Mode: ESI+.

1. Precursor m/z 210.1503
VS > 50 %:
210.1506 [C12H20NO2+ (precursor)] 149.0615 105.0342 [C7H5O+ loss of C5H15NO]
S 15–50 %:
164.1449 [C11H18N+ loss of CH2O2]
M 4–15 %:
191.1446 180.0860 169.0619 168.0900 153.1358 151.0075 139.0886 135.1180 [C10H15+ loss of C2H5NO2] 107.0762 99.0830
-> Ion C12H20NO2+, likely [M+H]+ of C12H19NO2; structure open. A better scan would help confirm this. It comes off at 261 s.

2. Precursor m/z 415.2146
VS > 50 %:
119.0864 [C9H11+]
S 15–50 %:
135.0798
M 4–15 %:
275.2438 196.1288 159.0801 155.0912 141.0895 131.0871 [C10H11+] 121.1070 120.0896 95.0867 [C7H11+] 91.0541 [C7H7+] 81.0685 79.0562
-> Ion C24H31O6+, likely [M+H]+ of C24H30O6; structure open. It comes off at 270 s.
Possible structures for C24H30O6 [M+H]+ (probability): Austinoneol, C=C1C2(C)CC3=C(C)C4(C=CC(=O)OC4(C)C)CCC3(C)C1(C(=O)OC)C(=O)C2O (0.23); something else (0.77)

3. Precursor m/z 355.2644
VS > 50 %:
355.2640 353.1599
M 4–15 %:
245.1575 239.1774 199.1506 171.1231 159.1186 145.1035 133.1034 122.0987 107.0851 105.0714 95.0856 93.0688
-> Ion formula C24H35O2+; adduct and structure open. A better scan would help confirm this. Some main peaks are unassigned, so the spectrum may be mixed. It comes off at 238 s.

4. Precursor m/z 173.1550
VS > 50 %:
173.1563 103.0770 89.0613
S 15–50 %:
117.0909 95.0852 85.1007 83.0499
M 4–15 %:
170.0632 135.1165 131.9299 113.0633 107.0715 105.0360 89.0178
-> Small ions: 89.0613 C4H9O2+, 85.1007 C6H13+. It comes off at 287 s.

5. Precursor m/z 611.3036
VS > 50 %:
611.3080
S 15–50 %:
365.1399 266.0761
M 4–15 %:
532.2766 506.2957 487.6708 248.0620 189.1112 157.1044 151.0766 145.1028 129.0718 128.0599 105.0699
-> Ion formula C29H48NaO12+; adduct and structure open. Another ion of the same compound would help confirm this. It comes off at 258 s.

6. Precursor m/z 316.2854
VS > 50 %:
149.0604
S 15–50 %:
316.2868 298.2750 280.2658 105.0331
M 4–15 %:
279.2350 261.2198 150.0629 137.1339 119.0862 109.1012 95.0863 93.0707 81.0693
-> Ion C18H38NO3+, likely [M+H]+ of C18H37NO3; structure open. It comes off at 254 s.

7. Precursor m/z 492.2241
VS > 50 %:
149.0601 [C9H9O2+]
S 15–50 %:
193.0863 [C11H13O3+] 163.0748 149.0253 117.0901 105.0327
M 4–15 %:
435.2827 344.1372 [C15H22NO8+ loss of C10H12O] 341.1110 295.1165 233.0787 211.1023 164.0806 150.0644
-> Ion C25H34NO9+, likely [M+NH4]+ of C25H30O9; structure open. A better scan would help confirm this. It comes off at 262 s.

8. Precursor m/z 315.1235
VS > 50 %:
149.0605 [C9H9O2+ (piece *CCOC(=O)c1ccccc1)]
S 15–50 %:
105.0335 [C7H5O+ benzoyl]
M 4–15 %:
150.0624 97.1003
W ≤ 4 %:
299.1662 281.2502 279.2028 187.0835 153.0883 113.0974 111.1178 95.0855 95.0520 81.0696
-> Likely Diethylene glycol dibenzoate, O=C(OCCOCCOC(=O)c1ccccc1)c1ccccc1 (C18H18O5, [M+H]+). It comes off at 246 s.
Possible structures for C18H18O5 [M+H]+ (probability): Diethylene glycol dibenzoate, O=C(OCCOCCOC(=O)c1ccccc1)c1ccccc1 (0.80); something else (0.20)

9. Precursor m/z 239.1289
VS > 50 %:
163.0761 [C10H11O2+ loss of C3H8O2] 105.0328
S 15–50 %:
164.0821
M 4–15 %:
193.0233 167.1403 165.0867 156.1017 139.1194 137.1329 [C10H17+ loss of C3H2O4] 137.0717 123.0818 [C8H11O+ loss of C5H8O3] 110.0600 83.0739 81.0682
-> Ion C13H19O4+, likely [M+H]+ of C13H18O4; structure open. Likely class: Benzene and substituted derivatives. A better scan would help confirm this. It comes off at 244 s.
Possible structures for C13H18O4 [M+H]+ (probability): 1-(2-hydroxypropoxy)propan-2-yl benzoate, CC(O)COCC(C)OC(=O)c1ccccc1 (0.30); 3-(3-hydroxypropoxy)propyl benzoate, O=C(OCCCOCCCO)c1ccccc1 (0.11); 2-(2-hydroxypropoxy)propyl benzoate, CC(O)COC(C)COC(=O)c1ccccc1 (0.05); 1-(1-hydroxypropan-2-yloxy)propan-2-yl benzoate, CC(CO)OCC(C)OC(=O)c1ccccc1 (0.05); 2-(1-hydroxypropan-2-yloxy)propyl benzoate, CC(CO)OC(C)COC(=O)c1ccccc1 (0.03); something else (0.46)

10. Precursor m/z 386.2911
VS > 50 %:
105.0701 [C8H9+]
S 15–50 %:
386.2935 [C21H40NO5+ (precursor)]
M 4–15 %:
147.0647 121.0642 106.0725 93.0698 [C7H9+]
W ≤ 4 %:
222.1481 129.0585 120.0899 119.0517 111.0444 109.0998 85.0272 79.0537
-> Ion formula C21H40NO5+; adduct and structure open. A better scan would help confirm this. It comes off at 240 s.
Possible structures (probability): Carboprost, CCCCCC(C)(O)C=CC1C(O)CC(O)C1CC=CCCCC(=O)O as [M+NH4]+ (0.17); 12-(4-nitroundecyl)-3,11,13-trioxabicyclo[4.4.3]tridecane, CCCCCCCC(CCCC1OC2CCCCC(COCC2)O1)[N+](=O)[O-] as [M+H]+ (0.04); something else (0.79)

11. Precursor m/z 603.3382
VS > 50 %:
585.3325 [C30H49O11+ loss of H2O] 415.2389 397.2228 [C21H33O7+] 227.1299 [C12H19O4+] 125.0968 [C8H13O+]
S 15–50 %:
586.3341 567.3179 [C30H47O10+ loss of 2 H2O] 416.2399 [C21H36O8+•] 365.1440 [C15H25O10+] 261.1118 [C15H17O4+] 245.1391 [C12H21O5+] 171.1037 153.0937 97.1016 [C7H13+]
-> Tentative composition C30H51O12+. It comes off at 270 s.

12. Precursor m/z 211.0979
VS > 50 %:
149.0611 [C9H9O2+ loss of C2H6O2]
S 15–50 %:
105.0331 [C7H5O+ loss of C4H10O3]
M 4–15 %:
193.1240 181.1000 178.0413 154.1299 153.0266 150.0618 149.0058 137.0564 129.9402 106.0378 95.0839 89.0591 [C4H9O2+ loss of C7H6O2]
-> Ion C11H15O4+, likely [M+H]+ of C11H14O4; structure open. It comes off at 259 s.

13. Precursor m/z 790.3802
VS > 50 %:
409.1636 [C31H21O+] 387.1825 [C22H27O6+] 121.0649 [C8H9O+] 105.0703 [C8H9+]
S 15–50 %:
388.1859 267.1230 [C14H19O5+]
M 4–15 %:
410.1705 [C16H28NO11+] 405.2037 404.2117 147.0666 [C6H11O4+] 129.0557 [C6H9O3+] 111.0445 [C6H7O2+] 106.0737 93.0717
-> Tentative composition C44H56NO12+. Another ion of the same compound would help confirm this. It comes off at 242 s.

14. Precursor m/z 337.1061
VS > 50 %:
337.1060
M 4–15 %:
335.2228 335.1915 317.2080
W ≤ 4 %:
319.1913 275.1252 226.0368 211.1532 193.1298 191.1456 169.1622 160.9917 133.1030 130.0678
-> Tentative composition C18H18NaO5+. Another ion of the same compound would help confirm this. It comes off at 242 s.

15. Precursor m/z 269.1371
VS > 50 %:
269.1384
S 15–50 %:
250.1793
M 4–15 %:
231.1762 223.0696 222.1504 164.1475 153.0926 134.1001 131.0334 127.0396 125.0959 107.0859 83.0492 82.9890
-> Small ions: 107.0859 C8H11+. It comes off at 247 s.

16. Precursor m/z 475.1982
VS > 50 %:
149.0604 [C9H9O2+]
S 15–50 %:
193.0884 163.0764 [C10H11O2+] 117.0931 105.0323
M 4–15 %:
460.1537 416.2031 223.1341 [C13H19O3+] 161.0970 [C11H13O+] 149.0255 117.0685 109.1010 [C8H13+] 89.0585 79.0555 [C6H7+]
-> Tentative composition C25H31O9+. A better scan would help confirm this. It comes off at 262 s.
Possible structures for C25H30O9 [M+H]+ (probability): O=C(OCCOCCOCCOCCOCCOC(=O)c1ccccc1)C(=O)c1ccccc1 (0.28); something else (0.72)

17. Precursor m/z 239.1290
VS > 50 %:
163.0779 105.0342 [C7H5O+ loss of C6H14O3]
S 15–50 %:
164.0832 [C10H12O2+•] 142.1264 117.0915 [C6H13O2+ loss of C7H6O2]
M 4–15 %:
197.0164 196.9710 194.0839 153.0964 151.1119 [C10H15O+ loss of C3H4O3] 123.1180 [C9H15+ loss of C4H4O4] 106.0366 85.0603 79.0530
-> Ion C13H19O4+, likely [M+H]+ of C13H18O4; structure open. Likely class: Benzene and substituted derivatives. It comes off at 278 s.
Possible structures for C13H18O4 [M+H]+ (probability): 1-(2-hydroxypropoxy)propan-2-yl benzoate, CC(O)COCC(C)OC(=O)c1ccccc1 (0.10); something else (0.90)

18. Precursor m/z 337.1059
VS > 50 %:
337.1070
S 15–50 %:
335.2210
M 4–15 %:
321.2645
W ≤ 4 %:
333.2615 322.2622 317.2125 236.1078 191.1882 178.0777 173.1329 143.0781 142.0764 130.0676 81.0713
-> Tentative composition C18H18NaO5+. A better scan would help confirm this. It comes off at 274 s.

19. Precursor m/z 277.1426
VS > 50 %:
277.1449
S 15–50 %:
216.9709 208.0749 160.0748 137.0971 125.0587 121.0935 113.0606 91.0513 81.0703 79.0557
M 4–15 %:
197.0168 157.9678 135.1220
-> Small ions: 81.0703 C6H9+, 79.0557 C6H7+. It comes off at 253 s.

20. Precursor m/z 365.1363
VS > 50 %:
365.1392 [C20H22NaO5+ (precursor)] 135.0217
M 4–15 %:
363.2072 323.0730 307.1709 247.1512 235.1541 195.0398 191.0896 153.0285 145.0990 123.0164 112.9885 [C4HO4+] 95.0858 [C7H11+]
-> Tentative composition C20H22NaO5+. A better scan would help confirm this. It comes off at 252 s.

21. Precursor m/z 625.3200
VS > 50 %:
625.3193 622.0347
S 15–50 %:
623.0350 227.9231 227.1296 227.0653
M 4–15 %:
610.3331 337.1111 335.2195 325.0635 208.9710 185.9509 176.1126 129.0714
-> Tentative composition C30H50NaO12+. A better scan would help confirm this. It comes off at 270 s.

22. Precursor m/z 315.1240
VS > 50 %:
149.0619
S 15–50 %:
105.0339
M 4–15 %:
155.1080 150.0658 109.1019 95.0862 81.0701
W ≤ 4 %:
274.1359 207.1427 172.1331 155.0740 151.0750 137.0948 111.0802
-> Ion formula C18H19O5+; adduct and structure open. Some main peaks are unassigned, so the spectrum may be mixed. It comes off at 277 s.

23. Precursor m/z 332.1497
VS > 50 %:
149.0606 [C9H9O2+ loss of C9H13NO3]
M 4–15 %:
279.2359 173.1142 150.0643 133.0988 105.0345 [C7H5O+] 95.0858 [C7H11+]
W ≤ 4 %:
330.2151 265.2290 223.0954 159.1215 147.1147 97.0990 81.0688
-> Ion formula C18H22NO5+; adduct and structure open. A better scan would help confirm this. It comes off at 254 s.

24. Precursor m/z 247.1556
VS > 50 %:
89.0235 [C3H5O3+ loss of C9H18O2]
S 15–50 %:
117.0187 [C4H5O4+ loss of C8H18O]
M 4–15 %:
145.0893 135.0308 99.0088 [C4H3O3+ loss of C8H20O2] 90.0281
W ≤ 4 %:
191.0902 173.0814 155.0739 145.0193 126.9700 107.0345 105.0333 98.1044
-> Ion C12H23O5+, likely [M+H]+ of C12H22O5; structure open. A better scan would help confirm this. It comes off at 250 s.
Possible structures for C12H22O5 [M+H]+ (probability): dibutyl (s)-malate, CCCCOC(=O)CC(O)C(=O)OCCCC (0.15); butyl 2-(2-butoxy-2-oxoethoxy)acetate, CCCCOC(=O)COCC(=O)OCCCC (0.05); something else (0.80)

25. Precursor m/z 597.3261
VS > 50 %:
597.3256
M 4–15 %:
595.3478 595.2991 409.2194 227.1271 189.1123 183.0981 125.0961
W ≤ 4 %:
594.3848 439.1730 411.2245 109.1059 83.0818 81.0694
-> Ion formula C29H50NaO11+; adduct and structure open. Another ion of the same compound would help confirm this. It comes off at 263 s.

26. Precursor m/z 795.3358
VS > 50 %:
409.1636
S 15–50 %:
410.1683
M 4–15 %:
388.1878 387.1843 [C22H27O6+] 121.0669 105.0706 [C8H9+]
W ≤ 4 %:
411.1713 406.2634 405.2665 389.1871 268.1305 129.0573 122.0694 106.0728
-> Tentative composition C44H52NaO12+. It comes off at 241 s.

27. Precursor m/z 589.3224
VS > 50 %:
571.3125 [C29H47O11+ loss of H2O] 553.3021 [C29H45O10+ loss of 2 H2O] 401.2223 383.2074 [C20H31O7+] 227.1282 [C12H19O4+]
S 15–50 %:
572.3135 554.3053 415.2338 [C21H35O8+ loss of C8H14O4] 402.2263 397.2250 [C21H33O7+ loss of C8H16O5] 337.1028 213.1135 [C11H17O4+] 125.0958 [C8H13O+] 83.0851 [C6H11+]
-> Tentative composition C29H49O12+. It comes off at 258 s.

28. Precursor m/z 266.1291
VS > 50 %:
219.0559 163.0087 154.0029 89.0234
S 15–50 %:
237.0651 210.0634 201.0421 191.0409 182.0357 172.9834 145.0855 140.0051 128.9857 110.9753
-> No annotation. It comes off at 249 s.

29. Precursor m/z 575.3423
VS > 50 %:
557.3334 [C29H49O10+ loss of H2O] 387.2421 [C20H35O7+ loss of C9H16O4] 369.2303 [C20H33O6+] 337.1056 261.1104 245.1373 227.1295 [C12H19O4+]
S 15–50 %:
539.3240 [C29H47O9+ loss of 2 H2O] 415.2309 388.2421 189.1138 [C9H17O4+] 171.1021 [C9H15O3+] 125.0950 97.1029
-> Tentative composition C29H51O11+. It comes off at 265 s.

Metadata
Source: Homo sapiens
MS platform: maXis
Sample metadata: recent antibiotic use: <1 month; extract: ethanol extraction; material: stool
Data set: CMI - UVA Fecal Metabolomics 10.11.2018
